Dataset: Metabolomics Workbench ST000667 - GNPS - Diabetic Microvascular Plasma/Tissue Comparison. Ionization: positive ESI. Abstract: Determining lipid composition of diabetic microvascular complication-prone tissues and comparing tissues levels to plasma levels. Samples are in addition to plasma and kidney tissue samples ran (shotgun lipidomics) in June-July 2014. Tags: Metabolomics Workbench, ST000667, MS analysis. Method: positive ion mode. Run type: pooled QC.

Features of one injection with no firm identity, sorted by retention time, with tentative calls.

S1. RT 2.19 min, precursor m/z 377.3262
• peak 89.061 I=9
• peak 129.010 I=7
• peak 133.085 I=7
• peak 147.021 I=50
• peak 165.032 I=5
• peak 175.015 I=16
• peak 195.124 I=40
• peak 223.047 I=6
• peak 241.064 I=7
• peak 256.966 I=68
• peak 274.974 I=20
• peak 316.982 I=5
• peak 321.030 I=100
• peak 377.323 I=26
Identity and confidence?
Ion formula probably C21H45O5+.

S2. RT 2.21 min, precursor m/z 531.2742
• peak 119.086 I=74 C9H11+
• peak 133.064 I=14 C9H9O+
• peak 235.148 I=4 C18H19+
• peak 263.127 I=6 C15H19O4+
• peak 307.117 I=5 C16H19O6+
• peak 397.200 I=11 C24H29O5+
• peak 411.179 I=9 C24H27O6+
• peak 531.273 I=100 C33H39O6+ (precursor)
Which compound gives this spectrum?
Ion formula probably C33H39O6+. Another ion of the same compound would help confirm this.

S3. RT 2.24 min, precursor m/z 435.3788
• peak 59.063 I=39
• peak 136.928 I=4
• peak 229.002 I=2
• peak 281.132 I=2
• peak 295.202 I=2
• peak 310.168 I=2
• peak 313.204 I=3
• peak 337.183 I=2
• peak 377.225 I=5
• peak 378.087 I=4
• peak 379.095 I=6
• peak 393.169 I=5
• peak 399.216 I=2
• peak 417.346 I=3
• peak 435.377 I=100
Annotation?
Ion formula C23H51N2O5+; adduct and structure open. Another ion of the same compound would help confirm this.
